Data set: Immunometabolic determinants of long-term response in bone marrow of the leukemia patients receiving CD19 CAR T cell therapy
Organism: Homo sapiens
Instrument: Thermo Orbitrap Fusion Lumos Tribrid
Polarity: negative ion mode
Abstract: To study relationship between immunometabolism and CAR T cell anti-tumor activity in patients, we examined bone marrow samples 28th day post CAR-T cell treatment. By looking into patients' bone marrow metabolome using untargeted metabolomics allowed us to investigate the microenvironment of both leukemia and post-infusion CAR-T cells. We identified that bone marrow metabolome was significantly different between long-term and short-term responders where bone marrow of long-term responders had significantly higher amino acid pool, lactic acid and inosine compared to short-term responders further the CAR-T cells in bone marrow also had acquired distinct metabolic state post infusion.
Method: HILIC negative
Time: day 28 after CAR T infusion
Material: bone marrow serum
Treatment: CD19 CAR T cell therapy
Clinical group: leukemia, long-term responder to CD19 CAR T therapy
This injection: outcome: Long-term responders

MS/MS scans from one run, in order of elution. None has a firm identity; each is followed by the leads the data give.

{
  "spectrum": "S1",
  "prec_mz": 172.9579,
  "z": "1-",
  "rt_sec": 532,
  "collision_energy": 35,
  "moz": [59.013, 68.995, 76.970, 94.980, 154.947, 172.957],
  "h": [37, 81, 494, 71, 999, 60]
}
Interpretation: Likely inorganic or metal-containing ion. (p = 0.80)

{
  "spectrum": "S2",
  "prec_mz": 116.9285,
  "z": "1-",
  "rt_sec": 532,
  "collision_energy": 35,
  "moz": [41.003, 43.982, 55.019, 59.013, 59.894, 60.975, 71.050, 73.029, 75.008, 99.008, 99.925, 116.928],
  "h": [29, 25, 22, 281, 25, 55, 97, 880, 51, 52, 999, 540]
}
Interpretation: No confident match or formula. The spectrum may be mixed.

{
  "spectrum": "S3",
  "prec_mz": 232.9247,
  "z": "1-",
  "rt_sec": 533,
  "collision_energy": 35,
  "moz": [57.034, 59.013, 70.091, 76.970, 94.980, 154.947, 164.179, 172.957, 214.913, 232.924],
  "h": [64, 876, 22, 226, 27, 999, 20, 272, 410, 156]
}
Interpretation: Likely inorganic or metal-containing ion. (p = 0.80)

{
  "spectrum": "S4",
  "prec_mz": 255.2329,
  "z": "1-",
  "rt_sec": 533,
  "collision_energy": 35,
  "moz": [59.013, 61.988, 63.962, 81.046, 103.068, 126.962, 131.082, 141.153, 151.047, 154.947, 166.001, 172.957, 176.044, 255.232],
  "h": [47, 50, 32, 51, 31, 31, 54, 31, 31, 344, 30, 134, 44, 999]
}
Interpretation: Composition C16H31O2-; not identified further.

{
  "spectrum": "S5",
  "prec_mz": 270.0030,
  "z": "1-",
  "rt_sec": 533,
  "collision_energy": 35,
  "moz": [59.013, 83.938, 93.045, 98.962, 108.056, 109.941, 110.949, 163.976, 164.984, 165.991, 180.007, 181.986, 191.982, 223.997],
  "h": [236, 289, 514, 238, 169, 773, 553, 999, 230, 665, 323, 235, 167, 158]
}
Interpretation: Precursor loses CH2O2 to 223.997. Low-mass fragments fit 93.045 C5H5N2-, 59.013 C2H3O2-.

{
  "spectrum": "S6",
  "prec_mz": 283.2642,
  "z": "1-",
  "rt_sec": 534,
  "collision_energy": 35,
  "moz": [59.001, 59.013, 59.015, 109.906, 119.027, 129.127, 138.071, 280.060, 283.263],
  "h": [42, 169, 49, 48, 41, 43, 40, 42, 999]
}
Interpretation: C18H35O2-; most likely C18H36O2 as [M-H]-. No structure assigned.

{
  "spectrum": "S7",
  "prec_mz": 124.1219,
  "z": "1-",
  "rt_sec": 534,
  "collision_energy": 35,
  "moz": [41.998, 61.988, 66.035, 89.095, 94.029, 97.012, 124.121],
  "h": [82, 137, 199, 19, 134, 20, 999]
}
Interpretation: Unknown.

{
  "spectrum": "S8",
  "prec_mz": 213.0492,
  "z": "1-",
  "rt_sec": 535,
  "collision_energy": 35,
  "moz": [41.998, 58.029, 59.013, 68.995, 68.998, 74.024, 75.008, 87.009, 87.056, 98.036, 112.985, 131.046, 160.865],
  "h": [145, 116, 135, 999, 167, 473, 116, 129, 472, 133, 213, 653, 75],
  "ion": ["CNO- (C5H10NNaO4 lost)", "C2H4NO- (C4H6NNaO4 lost)", "C2H3O2- (C4H7N2NaO3 lost)", "CH2NaO2- (C5H8N2O3 lost)", "C3HO2- (C3H9N2NaO3 lost)", "C2H4NO2- (C4H6NNaO3 lost)", "C2H3O3- (C4H7N2NaO2 lost)", "C3H3O3- (C3H7N2NaO2 lost)", "C3H7N2O- (C3H3NaO4 lost)", "", "C2H2NaO4- (C4H8N2O lost)", "C4H7N2O3- (C2H3NaO2 lost)", ""]
}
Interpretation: Tentatively Glutamine, NC(=O)CCC(N)C(=O)O (C5H10N2O3, [M-H+HCOONa]-). This ion alone may not settle the call. (p = 0.55)

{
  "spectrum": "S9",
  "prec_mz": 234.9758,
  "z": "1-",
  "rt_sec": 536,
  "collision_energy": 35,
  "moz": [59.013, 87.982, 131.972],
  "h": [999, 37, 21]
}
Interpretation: Low-mass fragments fit 59.013 C2H3O2-. Candidate ion formulas, none certain: C6H4ClN2O6- (73% of fragment height).

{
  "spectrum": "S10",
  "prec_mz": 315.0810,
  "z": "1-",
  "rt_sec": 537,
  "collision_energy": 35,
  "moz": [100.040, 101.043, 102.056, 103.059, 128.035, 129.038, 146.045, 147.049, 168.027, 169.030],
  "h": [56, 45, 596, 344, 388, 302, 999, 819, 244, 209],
  "ion": ["C4H6NO2-", "", "C4H8NO2-", "", "C5H6NO3- (C5H10NNaO5 lost)", "", "C5H8NO4- (C5H8NNaO4 lost)", "", "C5H7NNaO4- (C5H9NO4 lost)", ""]
}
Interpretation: Tentative composition C10H16N2NaO8-. This ion alone may not settle the call. (p = 0.71)

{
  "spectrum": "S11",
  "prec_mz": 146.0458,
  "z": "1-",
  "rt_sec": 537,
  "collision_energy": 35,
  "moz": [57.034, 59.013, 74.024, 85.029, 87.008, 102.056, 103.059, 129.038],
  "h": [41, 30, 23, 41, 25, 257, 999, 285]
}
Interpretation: Composition C5H8NO4-; not identified further. Much of the strong signal is not assigned to this ion.

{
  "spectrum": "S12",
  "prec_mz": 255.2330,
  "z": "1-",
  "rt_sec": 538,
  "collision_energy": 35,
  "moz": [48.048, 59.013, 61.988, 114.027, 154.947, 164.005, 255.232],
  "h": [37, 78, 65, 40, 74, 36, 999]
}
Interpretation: Tentative composition C16H31O2-.

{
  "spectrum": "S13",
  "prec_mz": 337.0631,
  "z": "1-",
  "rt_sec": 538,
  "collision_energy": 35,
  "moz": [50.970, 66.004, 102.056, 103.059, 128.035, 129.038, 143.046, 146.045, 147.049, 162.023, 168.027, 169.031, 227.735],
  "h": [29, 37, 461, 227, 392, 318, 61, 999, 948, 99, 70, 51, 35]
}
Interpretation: Low-mass fragments fit 146.045 C5H8NO4-, 143.046 C5H7N2O3-, 128.035 C5H6NO3-, 102.056 C4H8NO2-.

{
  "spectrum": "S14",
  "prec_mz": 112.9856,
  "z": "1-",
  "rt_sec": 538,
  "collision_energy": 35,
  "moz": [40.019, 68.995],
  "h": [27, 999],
  "ion": ["", "CF3- (CO2 lost)"]
}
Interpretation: Tentatively Trifluoroacetic acid, O=C(O)C(F)(F)F or a related isomer (C2HF3O2, [M-H]-). Likely class: Carboxylic acids and derivatives. (p = 0.52).
Chance of each structure for C2HF3O2 [M-H]-: 49% Trifluoroacetic acid, O=C(O)C(F)(F)F; 51% not listed

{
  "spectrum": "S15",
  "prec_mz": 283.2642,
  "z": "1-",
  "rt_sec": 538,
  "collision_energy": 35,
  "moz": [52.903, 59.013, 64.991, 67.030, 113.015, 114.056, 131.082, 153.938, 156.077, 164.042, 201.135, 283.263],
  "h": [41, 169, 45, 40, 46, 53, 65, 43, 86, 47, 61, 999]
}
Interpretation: C18H35O2-; most likely C18H36O2 as [M-H]-. No structure assigned.

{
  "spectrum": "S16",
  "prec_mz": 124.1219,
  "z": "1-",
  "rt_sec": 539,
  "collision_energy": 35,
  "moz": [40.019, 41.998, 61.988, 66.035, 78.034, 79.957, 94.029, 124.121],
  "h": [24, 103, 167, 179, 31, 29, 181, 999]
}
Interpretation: Not annotated.

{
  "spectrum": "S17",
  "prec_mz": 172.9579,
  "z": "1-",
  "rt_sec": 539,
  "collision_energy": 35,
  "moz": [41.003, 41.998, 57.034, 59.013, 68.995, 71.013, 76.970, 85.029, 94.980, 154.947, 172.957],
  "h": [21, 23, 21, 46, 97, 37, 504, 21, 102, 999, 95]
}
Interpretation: Likely inorganic or metal-containing ion. (p = 0.80)

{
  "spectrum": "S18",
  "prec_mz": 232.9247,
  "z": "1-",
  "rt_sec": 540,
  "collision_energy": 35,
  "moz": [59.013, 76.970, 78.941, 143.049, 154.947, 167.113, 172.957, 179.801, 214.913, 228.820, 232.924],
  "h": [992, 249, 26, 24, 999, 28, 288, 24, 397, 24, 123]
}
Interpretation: Likely inorganic or metal-containing ion. (p = 0.80)

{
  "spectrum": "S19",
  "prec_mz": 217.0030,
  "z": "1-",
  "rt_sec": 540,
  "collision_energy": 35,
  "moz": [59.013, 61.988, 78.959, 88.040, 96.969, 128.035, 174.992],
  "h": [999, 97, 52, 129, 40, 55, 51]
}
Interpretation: Low-mass fragments fit 128.035 C5H6NO3-, 59.013 C2H3O2-. Candidate ion formulas, none certain: C4H11O6P2- (55% of fragment height).

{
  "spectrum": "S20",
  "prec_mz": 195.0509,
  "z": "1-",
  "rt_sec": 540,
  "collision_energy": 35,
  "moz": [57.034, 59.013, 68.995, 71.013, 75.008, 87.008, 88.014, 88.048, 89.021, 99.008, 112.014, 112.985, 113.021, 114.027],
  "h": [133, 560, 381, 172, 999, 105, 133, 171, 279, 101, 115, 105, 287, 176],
  "ion": ["C3H5O- (C3H6O6 lost)", "C2H3O2- (C4H8O5 lost)", "", "C3H3O2- (C3H8O5 lost)", "C2H3O3- (C4H8O4 lost)", "C3H3O3- (C3H8O4 lost)", "", "", "", "C4H3O3- (C2H8O4 lost)", "", "", "", ""]
}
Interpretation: Tentatively Gluconic acid, O=C(O)C(O)C(O)C(O)C(O)CO or a related isomer (C6H12O7, [M-H]-). (p = 0.54) The spectrum may be mixed.
Chance of each structure for C6H12O7 [M-H]-: 37% Gluconic acid, O=C(O)C(O)C(O)C(O)C(O)CO; 7% 1-(dioxiran-3-yl)pentane-1,2,3,4,5-pentol, OCC(O)C(O)C(O)C(O)C1OO1; 56% not listed

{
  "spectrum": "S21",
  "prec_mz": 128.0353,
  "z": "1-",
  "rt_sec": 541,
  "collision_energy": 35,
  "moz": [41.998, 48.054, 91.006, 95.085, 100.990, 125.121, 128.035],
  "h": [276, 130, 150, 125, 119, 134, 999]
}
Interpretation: Composition C5H6NO3-; not identified further.

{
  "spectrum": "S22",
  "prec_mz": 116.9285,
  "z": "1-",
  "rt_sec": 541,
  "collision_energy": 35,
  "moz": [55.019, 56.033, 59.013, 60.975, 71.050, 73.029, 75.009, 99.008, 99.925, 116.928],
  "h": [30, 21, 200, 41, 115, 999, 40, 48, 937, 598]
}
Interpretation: Likely inorganic or metal-containing ion. This scan alone may not settle the call. (p = 0.78) The spectrum may be mixed.

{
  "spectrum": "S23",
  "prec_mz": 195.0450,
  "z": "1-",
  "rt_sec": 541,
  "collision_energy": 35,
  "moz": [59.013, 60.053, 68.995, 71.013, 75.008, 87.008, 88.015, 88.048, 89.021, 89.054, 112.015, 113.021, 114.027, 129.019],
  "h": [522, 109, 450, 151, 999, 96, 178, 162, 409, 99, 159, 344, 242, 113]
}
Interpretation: Low-mass fragments fit 87.008 C3H3O3-, 75.008 C2H3O3-, 71.013 C3H3O2-, 59.013 C2H3O2-. The spectrum may be mixed.

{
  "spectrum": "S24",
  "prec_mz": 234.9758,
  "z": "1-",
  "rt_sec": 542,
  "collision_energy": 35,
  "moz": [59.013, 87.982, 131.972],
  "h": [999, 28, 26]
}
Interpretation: Low-mass fragments fit 59.013 C2H3O2-. Candidate ion formulas, none certain: C6H4ClN2O6- (89% of fragment height).

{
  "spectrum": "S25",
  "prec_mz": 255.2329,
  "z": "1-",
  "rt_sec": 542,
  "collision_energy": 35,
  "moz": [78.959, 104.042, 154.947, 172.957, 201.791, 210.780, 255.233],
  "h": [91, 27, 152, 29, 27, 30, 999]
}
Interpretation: Composition C16H31O2-; not identified further.

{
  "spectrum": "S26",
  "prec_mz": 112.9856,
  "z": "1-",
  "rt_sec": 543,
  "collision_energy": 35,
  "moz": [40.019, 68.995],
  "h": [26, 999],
  "ion": ["", "CF3- (CO2 lost)"]
}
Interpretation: Likely Trifluoroacetic acid, O=C(O)C(F)(F)F (C2HF3O2, [M-H]-). Likely class: Carboxylic acids and derivatives. (p = 0.76).
Chance of each structure for C2HF3O2 [M-H]-: 76% Trifluoroacetic acid, O=C(O)C(F)(F)F; 24% not listed

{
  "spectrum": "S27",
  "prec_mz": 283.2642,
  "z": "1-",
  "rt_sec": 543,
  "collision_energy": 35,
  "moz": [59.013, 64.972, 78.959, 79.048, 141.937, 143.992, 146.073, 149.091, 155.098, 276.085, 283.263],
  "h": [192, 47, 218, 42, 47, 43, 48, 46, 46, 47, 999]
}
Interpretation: C18H35O2-; most likely C18H36O2 as [M-H]-. No structure assigned.

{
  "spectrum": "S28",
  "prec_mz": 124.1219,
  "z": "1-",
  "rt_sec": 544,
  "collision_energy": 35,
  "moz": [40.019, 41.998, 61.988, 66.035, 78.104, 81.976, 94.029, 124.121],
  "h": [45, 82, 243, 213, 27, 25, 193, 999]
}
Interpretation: Unknown.

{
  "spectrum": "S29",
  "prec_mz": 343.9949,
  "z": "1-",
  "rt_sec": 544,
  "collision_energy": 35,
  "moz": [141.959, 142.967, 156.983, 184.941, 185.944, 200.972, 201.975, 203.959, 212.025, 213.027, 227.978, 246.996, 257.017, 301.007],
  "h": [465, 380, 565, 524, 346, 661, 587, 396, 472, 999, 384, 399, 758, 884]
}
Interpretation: Likely inorganic or metal-containing ion. (p = 0.80)
